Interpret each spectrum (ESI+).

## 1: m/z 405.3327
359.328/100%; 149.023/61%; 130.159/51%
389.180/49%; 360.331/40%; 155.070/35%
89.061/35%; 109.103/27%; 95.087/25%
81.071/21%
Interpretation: Precursor loses CH2O2 to 359.328. By mass alone: 130.159 C8H20N+. Eluted at 563 s.

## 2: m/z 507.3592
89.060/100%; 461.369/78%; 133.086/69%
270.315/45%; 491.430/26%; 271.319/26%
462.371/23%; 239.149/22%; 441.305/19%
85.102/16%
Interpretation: By mass alone: 133.086 C6H13O3+, 89.060 C4H9O2+. Possible markers: 133.086 (polyethylene glycol unit), 89.060 (polyethylene glycol unit). Eluted at 563 s.

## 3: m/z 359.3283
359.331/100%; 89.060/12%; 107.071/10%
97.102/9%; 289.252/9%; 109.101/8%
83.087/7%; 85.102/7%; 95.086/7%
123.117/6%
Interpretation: The ion is C23H44NaO+. Another ion of the same compound would help confirm this. Eluted at 564 s.

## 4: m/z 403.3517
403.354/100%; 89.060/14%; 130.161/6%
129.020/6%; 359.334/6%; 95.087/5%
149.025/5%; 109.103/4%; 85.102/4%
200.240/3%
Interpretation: By mass alone: 89.060 C4H9O2+. Possible markers: 89.060 (polyethylene glycol unit). Eluted at 566 s.

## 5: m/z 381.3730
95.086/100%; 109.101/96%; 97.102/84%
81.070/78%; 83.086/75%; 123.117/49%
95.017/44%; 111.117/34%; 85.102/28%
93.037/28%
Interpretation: Formula candidates: C25H49O2+ (57% of fragment height). If right, neutral C25H48O2, [M+H]+. Under C25H49O2+: assigned ions: 111.117 C8H15+, 109.101 C8H13+, 97.102 C7H13+, 95.086 C7H11+, 83.086 C6H11+, 81.070 C6H9+. Eluted at 569 s.

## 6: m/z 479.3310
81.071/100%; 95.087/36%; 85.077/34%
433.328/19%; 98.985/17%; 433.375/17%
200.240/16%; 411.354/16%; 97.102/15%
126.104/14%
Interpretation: By mass alone: 81.071 C6H9+. Eluted at 569 s.

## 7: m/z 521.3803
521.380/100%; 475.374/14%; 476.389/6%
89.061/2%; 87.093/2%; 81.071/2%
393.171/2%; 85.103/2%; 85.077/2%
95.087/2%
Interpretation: The ion is C29H54NaO6+. Another ion of the same compound would help confirm this. Eluted at 570 s.

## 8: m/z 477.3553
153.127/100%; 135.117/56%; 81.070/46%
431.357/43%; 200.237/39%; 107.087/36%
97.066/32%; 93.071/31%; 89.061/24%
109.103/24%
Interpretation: By mass alone: 135.117 C10H15+, 81.070 C6H9+. Eluted at 571 s.

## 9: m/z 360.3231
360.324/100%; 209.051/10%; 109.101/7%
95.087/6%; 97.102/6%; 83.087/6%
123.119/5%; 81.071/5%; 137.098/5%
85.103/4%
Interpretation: Best ion formula, uncertain: C22H43NNaO+. Another ion of the same compound would help confirm this. Eluted at 572 s.

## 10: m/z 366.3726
366.373/100% [C24H48NO+ precursor]; 284.294/100% [C18H38NO+ loss of C6H10]; 285.298/25%
88.076/5% [C4H10NO+]; 83.086/5% [C6H11+]; 95.086/4% [C7H11+]
102.092/4%; 81.070/3%; 109.102/3%
200.237/3%
Interpretation: [M+H]+ of C24H47NO; probably N-cyclohexyloctadecanamide, CCCCCCCCCCCCCCCCCC(=O)NC1CCCCC1 or a near isomer. (p = 0.77). Eluted at 573 s.
Candidates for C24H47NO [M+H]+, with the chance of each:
N-cyclohexyloctadecanamide, CCCCCCCCCCCCCCCCCC(=O)NC1CCCCC1 77%
something else 23%

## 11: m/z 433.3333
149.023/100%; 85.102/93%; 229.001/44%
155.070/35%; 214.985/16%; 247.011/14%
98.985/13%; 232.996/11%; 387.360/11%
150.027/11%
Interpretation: By mass alone: 85.102 C6H13+. Eluted at 574 s.

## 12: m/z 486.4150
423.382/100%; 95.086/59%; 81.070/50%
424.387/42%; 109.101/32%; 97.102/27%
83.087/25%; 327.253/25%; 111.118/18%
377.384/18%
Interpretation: Best ion formula, uncertain: C28H56NO5+. Eluted at 576 s.

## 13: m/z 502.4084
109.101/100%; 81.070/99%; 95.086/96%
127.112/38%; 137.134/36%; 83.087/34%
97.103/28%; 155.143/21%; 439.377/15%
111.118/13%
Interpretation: By mass alone: 127.112 C8H15O+, 109.101 C8H13+, 95.086 C7H11+, 81.070 C6H9+. Formula candidates: C28H56NO6+ (51% of fragment height). Eluted at 577 s.

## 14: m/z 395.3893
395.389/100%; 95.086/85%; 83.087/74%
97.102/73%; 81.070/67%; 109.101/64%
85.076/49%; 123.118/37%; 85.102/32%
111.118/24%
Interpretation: By mass alone: 109.101 C8H13+, 97.102 C7H13+, 95.086 C7H11+, 85.102 C6H13+, 85.076 C4H9N2+, 81.070 C6H9+. Eluted at 578 s.

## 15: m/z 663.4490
228.268/100%; 495.265/90% [C30H40O4P+]; 439.203/54% [C26H32O4P+]
551.328/50% [C34H48O4P+]; 383.140/38% [C22H24O4P+]; 496.269/28%
607.390/27% [C38H56O4P+ loss of C4H8]; 229.272/27%; 327.078/26% [C18H16O4P+]
552.331/23%
Interpretation: [M+H]+ of C42H63O4P, probably Tris(2,4-di-tert-butylphenyl)phosphate, CC(C)(C)c1ccc(OP(=O)(Oc2ccc(C(C)(C)C)cc2C(C)(C)C)Oc2ccc(C(C)(C)C)cc2C(C)(C)C)c(C(C)(C)C)c1. Class: Organic phosphoric acids and derivatives. (p = 0.79). Eluted at 580 s.
Candidates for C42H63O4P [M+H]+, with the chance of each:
Tris(2,4-di-tert-butylphenyl)phosphate, CC(C)(C)c1ccc(OP(=O)(Oc2ccc(C(C)(C)C)cc2C(C)(C)C)Oc2ccc(C(C)(C)C)cc2C(C)(C)C)c(C(C)(C)C)c1 79%
something else 21%

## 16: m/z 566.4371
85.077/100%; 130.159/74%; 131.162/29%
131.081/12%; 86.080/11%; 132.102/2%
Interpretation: By mass alone: 131.081 C5H11N2O2+, 130.159 C8H20N+, 85.077 C4H9N2+. Eluted at 581 s.

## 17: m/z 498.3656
457.341/100% [C24H51NaO4P+ loss of C2H3N]; 120.966/78%; 233.091/60% [C8H19NaO4P+]
345.216/56% [C16H35NaO4P+]; 458.344/34%; 171.014/17%
346.219/12%; 234.094/6%; 155.019/3%
459.346/3%
Interpretation: Best ion formula, uncertain: C26H54NNaO4P+. Another ion of the same compound would help confirm this. (p = 0.55). Eluted at 583 s.

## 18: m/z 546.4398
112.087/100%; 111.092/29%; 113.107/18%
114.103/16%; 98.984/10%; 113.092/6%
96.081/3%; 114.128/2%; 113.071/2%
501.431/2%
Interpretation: By mass alone: 114.103 C5H12N3+, 113.107 C6H13N2+, 112.087 C5H10N3+, 111.092 C6H11N2+. Eluted at 584 s.

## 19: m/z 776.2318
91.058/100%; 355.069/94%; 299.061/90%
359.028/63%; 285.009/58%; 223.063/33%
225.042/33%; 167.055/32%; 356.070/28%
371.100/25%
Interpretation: Likely siloxane background ion. (p = 0.95). Eluted at 585 s.

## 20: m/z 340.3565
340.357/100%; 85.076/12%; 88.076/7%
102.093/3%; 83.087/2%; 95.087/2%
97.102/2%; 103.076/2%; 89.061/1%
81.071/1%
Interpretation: Best ion formula, uncertain: C22H46NO+. Eluted at 586 s.

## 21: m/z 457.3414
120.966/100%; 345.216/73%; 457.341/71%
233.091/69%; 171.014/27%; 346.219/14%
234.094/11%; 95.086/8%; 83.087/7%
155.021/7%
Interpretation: [M+Na]+ of C24H51O4P, probably Tris(2-ethylhexyl)phosphate, CCCCC(CC)COP(=O)(OCC(CC)CCCC)OCC(CC)CCCC. Eluted at 587 s.

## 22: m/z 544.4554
200.237/100% [C13H30N+]; 97.101/90% [C7H13+]; 111.117/75% [C8H15+]
83.086/66% [C6H11+]; 81.070/38% [C6H9+]; 109.101/36% [C8H13+]
95.087/35%; 112.087/32%; 111.092/30%
125.132/28% [C9H17+]
Interpretation: Best ion formula, uncertain: C31H62NO6+. (p = 0.58). Eluted at 589 s.

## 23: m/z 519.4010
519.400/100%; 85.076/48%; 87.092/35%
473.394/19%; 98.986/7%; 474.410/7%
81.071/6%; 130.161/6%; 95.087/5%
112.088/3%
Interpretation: By mass alone: 87.092 C4H11N2+, 85.076 C4H9N2+. Eluted at 590 s.

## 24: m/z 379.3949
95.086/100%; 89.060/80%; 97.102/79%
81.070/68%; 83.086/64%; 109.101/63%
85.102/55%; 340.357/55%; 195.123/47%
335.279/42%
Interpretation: By mass alone: 109.101 C8H13+, 97.102 C7H13+, 95.086 C7H11+, 89.060 C4H9O2+, 85.102 C6H13+, 83.086 C6H11+, 81.070 C6H9+. Possible markers: 89.060 (polyethylene glycol unit). Eluted at 591 s.

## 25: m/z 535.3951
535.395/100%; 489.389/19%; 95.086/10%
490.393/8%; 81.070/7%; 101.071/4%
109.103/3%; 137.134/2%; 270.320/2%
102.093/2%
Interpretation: Best ion formula, uncertain: C30H56NaO6+. Another ion of the same compound would help confirm this. Eluted at 593 s.

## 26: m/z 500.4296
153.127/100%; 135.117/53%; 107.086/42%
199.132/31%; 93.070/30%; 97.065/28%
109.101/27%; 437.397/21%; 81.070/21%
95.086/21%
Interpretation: Formula candidates: C29H58NO5+ (59% of fragment height). Under C29H58NO5+: fragments: 199.132 C11H19O3+, 153.127 C10H17O+, 135.117 C10H15+, 109.101 C8H13+, 107.086 C8H11+, 97.065 C6H9O+, 95.086 C7H11+, 93.070 C7H9+, 81.070 C6H9+. Eluted at 595 s.

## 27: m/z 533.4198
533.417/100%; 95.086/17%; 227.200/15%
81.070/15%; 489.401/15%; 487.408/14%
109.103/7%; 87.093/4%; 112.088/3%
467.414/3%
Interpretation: By mass alone: 95.086 C7H11+, 81.070 C6H9+. Formula candidates: C33H57O5+ (31% of fragment height). Eluted at 598 s.

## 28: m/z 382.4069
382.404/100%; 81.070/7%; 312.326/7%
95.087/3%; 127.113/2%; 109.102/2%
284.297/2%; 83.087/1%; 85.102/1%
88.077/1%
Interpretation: By mass alone: 81.070 C6H9+. Eluted at 600 s.

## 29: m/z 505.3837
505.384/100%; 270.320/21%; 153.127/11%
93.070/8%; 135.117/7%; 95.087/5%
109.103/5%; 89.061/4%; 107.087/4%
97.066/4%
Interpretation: By mass alone: 135.117 C10H15+, 93.070 C7H9+. Eluted at 600 s.

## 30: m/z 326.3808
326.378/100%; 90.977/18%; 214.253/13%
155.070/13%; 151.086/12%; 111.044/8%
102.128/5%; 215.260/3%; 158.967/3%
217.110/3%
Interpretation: By mass alone: 111.044 C6H7O2+, 102.128 C6H16N+. Eluted at 601 s.

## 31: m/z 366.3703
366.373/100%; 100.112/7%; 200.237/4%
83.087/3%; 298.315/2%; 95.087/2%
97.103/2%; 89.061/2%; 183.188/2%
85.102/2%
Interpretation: By mass alone: 100.112 C6H14N+, 85.102 C6H13+. Eluted at 602 s.

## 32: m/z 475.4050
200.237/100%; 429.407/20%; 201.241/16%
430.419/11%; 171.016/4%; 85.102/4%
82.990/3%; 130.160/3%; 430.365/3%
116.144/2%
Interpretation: Formula candidates: C33H51N2+ (26% of fragment height). Eluted at 604 s.

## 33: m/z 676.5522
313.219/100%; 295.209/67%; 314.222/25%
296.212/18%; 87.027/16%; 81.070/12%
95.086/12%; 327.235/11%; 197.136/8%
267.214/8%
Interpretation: By mass alone: 95.086 C7H11+, 81.070 C6H9+. Eluted at 605 s.

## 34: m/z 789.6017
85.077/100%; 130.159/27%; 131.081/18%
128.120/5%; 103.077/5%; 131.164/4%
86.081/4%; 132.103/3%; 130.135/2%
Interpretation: By mass alone: 131.081 C5H11N2O2+, 130.159 C8H20N+, 85.077 C4H9N2+. Eluted at 606 s.

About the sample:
Mass spectrometer: Q Exactive
Preparation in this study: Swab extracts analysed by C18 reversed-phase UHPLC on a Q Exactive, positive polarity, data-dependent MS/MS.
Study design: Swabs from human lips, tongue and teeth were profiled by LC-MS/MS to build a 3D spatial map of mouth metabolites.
Method: C18 RP-UHPLC, Q Exactive, positive mode
Run type: standard
Dataset: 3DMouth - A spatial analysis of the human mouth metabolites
Keywords: Human, Swab, Mouth, Teeth
